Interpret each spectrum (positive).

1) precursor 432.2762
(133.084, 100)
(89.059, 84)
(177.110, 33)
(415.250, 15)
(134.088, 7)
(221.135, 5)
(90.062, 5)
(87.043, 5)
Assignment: Composition C18H42NO10+; not identified further. Some main peaks are unassigned, so the spectrum may be mixed. tR 177 s.

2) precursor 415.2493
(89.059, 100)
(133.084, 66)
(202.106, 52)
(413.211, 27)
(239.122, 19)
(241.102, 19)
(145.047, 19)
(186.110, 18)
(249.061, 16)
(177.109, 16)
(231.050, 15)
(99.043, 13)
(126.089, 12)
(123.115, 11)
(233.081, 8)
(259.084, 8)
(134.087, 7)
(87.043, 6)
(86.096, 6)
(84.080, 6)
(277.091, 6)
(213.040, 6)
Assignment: Composition C18H39O10+; not identified further. A better scan would help confirm this. Some main peaks are unassigned, so the spectrum may be mixed. tR 179 s.

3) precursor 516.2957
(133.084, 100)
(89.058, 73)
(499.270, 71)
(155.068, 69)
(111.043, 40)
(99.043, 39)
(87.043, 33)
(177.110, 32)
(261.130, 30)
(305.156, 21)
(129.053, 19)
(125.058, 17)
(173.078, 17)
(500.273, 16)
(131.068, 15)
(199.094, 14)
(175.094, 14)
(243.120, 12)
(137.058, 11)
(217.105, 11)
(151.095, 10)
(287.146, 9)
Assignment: Tentative composition C22H46NO12+. A better scan would help confirm this. Some main peaks are unassigned, so the spectrum may be mixed. tR 182 s.

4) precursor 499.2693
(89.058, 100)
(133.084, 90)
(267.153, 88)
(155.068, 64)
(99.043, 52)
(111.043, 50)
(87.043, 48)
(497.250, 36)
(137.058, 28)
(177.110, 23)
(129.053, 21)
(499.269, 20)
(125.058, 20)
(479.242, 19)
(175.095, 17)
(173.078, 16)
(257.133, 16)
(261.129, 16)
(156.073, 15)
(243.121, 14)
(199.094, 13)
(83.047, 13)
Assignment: Tentative composition C22H43O12+. This ion alone may not settle the call. Some main peaks are unassigned, so the spectrum may be mixed. tR 183 s.

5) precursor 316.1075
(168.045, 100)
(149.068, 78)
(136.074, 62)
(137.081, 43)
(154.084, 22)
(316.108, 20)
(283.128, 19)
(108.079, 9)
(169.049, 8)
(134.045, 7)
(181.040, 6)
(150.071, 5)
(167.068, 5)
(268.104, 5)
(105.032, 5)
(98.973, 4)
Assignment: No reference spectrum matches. No confident formula. tR 188 s.

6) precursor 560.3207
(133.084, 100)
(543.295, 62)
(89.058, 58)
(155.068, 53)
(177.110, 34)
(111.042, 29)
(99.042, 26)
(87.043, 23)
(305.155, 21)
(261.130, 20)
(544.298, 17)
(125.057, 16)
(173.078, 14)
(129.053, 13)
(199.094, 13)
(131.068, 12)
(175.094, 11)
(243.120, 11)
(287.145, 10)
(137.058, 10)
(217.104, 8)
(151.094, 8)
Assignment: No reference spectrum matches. Candidate ion formulas, none certain: C26H46N3O10+, score 0.10. Neutral losses: NH3 to 543.295. Small ions: 89.058 C4H9O2+, 87.043 C4H7O2+. Commonly read as 89.058 (polyethylene glycol unit), though other structures fit. tR 188 s.

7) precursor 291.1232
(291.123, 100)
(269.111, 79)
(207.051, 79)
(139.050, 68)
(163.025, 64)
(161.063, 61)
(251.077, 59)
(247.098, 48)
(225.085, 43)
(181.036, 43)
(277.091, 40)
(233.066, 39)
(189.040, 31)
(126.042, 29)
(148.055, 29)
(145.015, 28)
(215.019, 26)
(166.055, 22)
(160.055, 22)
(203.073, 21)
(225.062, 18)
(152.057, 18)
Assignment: Probably not a sample metabolite as such: calcium adduct ion, CaC13H24O3Na+. Estimated probability 0.64. tR 191 s.

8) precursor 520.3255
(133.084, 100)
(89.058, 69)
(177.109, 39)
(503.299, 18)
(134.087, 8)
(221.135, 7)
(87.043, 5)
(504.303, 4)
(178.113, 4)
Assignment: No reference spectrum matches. No confident formula. Neutral losses: NH3 to 503.299. Small ions: 89.058 C4H9O2+. Commonly read as 89.058 (polyethylene glycol unit), though other structures fit. tR 192 s.

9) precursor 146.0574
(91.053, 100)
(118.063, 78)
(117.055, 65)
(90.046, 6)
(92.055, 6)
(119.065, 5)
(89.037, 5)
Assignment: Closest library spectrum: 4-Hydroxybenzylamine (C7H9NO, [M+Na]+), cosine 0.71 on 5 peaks; too weak to name it. No confident formula. Neutral losses: CO to 118.063. tR 192 s.

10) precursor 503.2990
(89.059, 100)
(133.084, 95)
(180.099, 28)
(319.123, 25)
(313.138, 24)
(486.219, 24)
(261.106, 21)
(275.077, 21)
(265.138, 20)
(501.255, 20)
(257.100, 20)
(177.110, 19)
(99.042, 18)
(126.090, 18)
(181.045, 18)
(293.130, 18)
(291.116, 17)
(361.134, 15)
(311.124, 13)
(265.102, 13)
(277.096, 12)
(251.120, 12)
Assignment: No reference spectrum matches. No confident formula. Small ions: 89.059 C4H9O2+. Commonly read as 89.059 (polyethylene glycol unit), though other structures fit. tR 194 s.

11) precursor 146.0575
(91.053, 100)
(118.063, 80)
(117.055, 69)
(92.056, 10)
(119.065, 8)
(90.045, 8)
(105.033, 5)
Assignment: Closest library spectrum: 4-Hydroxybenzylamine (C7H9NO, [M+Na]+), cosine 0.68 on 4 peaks; too weak to name it. No confident formula. Neutral losses: CO to 118.063. tR 194 s.

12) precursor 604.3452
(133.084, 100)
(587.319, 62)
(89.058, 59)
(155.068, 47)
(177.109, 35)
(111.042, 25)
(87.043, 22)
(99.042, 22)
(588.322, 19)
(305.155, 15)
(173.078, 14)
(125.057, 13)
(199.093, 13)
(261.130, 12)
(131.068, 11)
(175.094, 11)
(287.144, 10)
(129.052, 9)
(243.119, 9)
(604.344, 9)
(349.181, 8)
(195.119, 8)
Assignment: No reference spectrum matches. No confident formula. Neutral losses: NH3 to 587.319. Small ions: 89.058 C4H9O2+, 87.043 C4H7O2+. Commonly read as 89.058 (polyethylene glycol unit), though other structures fit. tR 195 s.

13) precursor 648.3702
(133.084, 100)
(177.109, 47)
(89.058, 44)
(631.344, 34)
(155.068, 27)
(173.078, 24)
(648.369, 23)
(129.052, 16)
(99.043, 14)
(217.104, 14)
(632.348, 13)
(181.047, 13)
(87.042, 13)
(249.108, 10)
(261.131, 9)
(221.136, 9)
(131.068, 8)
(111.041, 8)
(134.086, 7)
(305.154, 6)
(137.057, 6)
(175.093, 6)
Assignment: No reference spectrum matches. Candidate ion formulas, none certain: C30H54N3O12+, score 0.17. Neutral losses: NH3 to 631.344. Small ions: 89.058 C4H9O2+. Commonly read as 89.058 (polyethylene glycol unit), though other structures fit. tR 196 s.

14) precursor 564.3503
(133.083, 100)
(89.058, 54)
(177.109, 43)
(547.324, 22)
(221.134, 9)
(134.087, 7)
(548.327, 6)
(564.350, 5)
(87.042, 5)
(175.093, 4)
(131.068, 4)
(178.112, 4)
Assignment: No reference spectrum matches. No confident formula. Neutral losses: NH3 to 547.324. Small ions: 89.058 C4H9O2+. Commonly read as 89.058 (polyethylene glycol unit), though other structures fit. tR 197 s.

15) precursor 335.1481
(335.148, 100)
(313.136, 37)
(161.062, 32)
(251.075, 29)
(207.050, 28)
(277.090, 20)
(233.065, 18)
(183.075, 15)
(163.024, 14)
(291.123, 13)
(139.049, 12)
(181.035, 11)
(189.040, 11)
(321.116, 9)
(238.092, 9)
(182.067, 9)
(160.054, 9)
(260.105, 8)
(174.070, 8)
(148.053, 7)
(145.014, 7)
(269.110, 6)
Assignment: Probably not a sample metabolite as such: calcium adduct ion, CaC15H25N3O3+. Estimated probability 0.64. tR 200 s.

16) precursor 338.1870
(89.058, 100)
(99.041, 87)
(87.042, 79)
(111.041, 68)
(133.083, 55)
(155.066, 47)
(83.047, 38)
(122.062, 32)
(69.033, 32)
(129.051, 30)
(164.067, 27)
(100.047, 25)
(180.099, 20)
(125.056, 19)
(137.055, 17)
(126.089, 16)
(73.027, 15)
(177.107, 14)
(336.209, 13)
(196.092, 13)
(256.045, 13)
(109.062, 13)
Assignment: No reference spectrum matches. No confident formula. Small ions: 73.027 C3H5O2+. tR 205 s.

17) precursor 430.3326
(430.333, 100) C27H44NO3+ precursor
(128.071, 19) C6H10NO2+
(161.132, 4) C12H17+
(273.221, 4) C19H29O+ (loss of C8H15NO2)
(255.212, 3) C19H27+ (loss of C8H17NO3)
(100.076, 2) C5H10NO+
(156.102, 2) C8H14NO2+
(129.074, 2)
(401.139, 2)
(126.091, 1) C7H12NO+
(180.103, 1) C10H14NO2+
(140.108, 1) C8H14NO+
(165.091, 1) C10H13O2+
(159.116, 1) C12H15+
(412.319, 1) C27H42NO2+ (loss of H2O)
(147.118, 1) C11H15+
(326.159, 1)
(145.101, 1) C11H13+
(428.320, 1)
(274.224, 1)
(121.102, 1) C9H13+
Assignment: C27H44NO3+; most likely C27H43NO3 as [M+H]+. No structure assigned. Likely class: Steroids and steroid derivatives. Estimated probability 0.84. tR 246 s.

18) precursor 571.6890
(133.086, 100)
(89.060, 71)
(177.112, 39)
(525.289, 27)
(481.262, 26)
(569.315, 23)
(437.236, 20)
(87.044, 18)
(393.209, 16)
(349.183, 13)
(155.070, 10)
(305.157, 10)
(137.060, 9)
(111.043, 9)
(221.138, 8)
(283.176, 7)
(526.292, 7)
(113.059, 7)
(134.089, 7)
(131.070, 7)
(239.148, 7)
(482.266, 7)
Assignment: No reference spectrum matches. No confident formula. Small ions: 89.060 C4H9O2+, 87.044 C4H7O2+. Commonly read as 89.060 (polyethylene glycol unit), though other structures fit. tR 248 s.

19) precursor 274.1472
(189.057, 100) C11H9O3+ (loss of C5H11N)
(161.062, 29) C10H9O2+ (loss of C6H11NO)
(123.045, 28) C7H7O2+ (loss of C9H13NO)
(147.045, 24) C9H7O2+ (loss of C7H13NO)
(274.146, 24) C16H20NO3+ precursor
(171.046, 22) C11H7O2+ (loss of C5H13NO)
(143.051, 22) C10H7O+ (loss of C6H13NO2)
(115.055, 19) C9H7+ (loss of C7H13NO3)
(133.065, 17) C9H9O+ (loss of C7H11NO2)
(151.101, 12)
(152.109, 10) C9H14NO+ (loss of C7H6O2)
(190.061, 8)
(105.071, 6) C8H9+ (loss of C8H11NO3)
(234.954, 4)
(162.064, 4)
Assignment: Tentatively O=C(C=CC=Cc1ccc(O)c(O)c1)N1CCCCC1 (C16H19NO3, [M+H]+). Estimated probability 0.65. tR 257 s.
Ranked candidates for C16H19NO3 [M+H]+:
  O=C(C=CC=Cc1ccc(O)c(O)c1)N1CCCCC1 65%
  O=C(C=CC=Cc1cccc(O)c1O)N1CCCCC1 (in silico) 3%
  other 32%

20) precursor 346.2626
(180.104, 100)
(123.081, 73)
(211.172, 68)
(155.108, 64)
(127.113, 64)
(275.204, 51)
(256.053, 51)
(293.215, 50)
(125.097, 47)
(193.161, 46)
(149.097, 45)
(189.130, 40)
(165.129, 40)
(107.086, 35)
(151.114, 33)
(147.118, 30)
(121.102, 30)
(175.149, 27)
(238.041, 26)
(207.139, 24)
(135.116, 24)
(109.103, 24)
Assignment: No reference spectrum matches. Candidate ion formulas, none certain: C18H36NO5+, score 0.09. Small ions: 121.102 C9H13+, 109.103 C8H13+. tR 258 s.

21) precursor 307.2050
(182.119, 100) C10H16NO2+ (loss of C7H11NO)
(122.097, 75) C8H12N+ (loss of C9H15NO3)
(247.183, 16) C15H23N2O+ (loss of C2H4O2)
(164.109, 14) C10H14NO+ (loss of C7H13NO2)
(126.093, 9) C7H12NO+ (loss of C10H15NO2)
(183.122, 9)
(123.102, 6)
(83.086, 5) C6H11+
Assignment: Tentative composition C17H27N2O3+. Estimated probability 0.51. tR 260 s.

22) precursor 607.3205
(180.104, 100) C10H14NO2+
(303.174, 57)
(181.107, 12)
(304.177, 11)
(317.153, 7)
(124.077, 6) C7H10NO+
(482.235, 5)
(182.083, 4) C9H12NO3+
Assignment: C33H43N4O7+; most likely C33H42N4O7 as [M+H]+. No structure assigned. Likely class: Tetrapyrroles and derivatives. Estimated probability 0.89. tR 261 s.

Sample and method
Species: Homo sapiens
Acquired on: impact
Material: feces
Clinical group: type 1 diabetes
Extract: methanol-water (1:1)
Method: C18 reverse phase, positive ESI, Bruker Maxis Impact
Title: SEED Grants - - Fecal
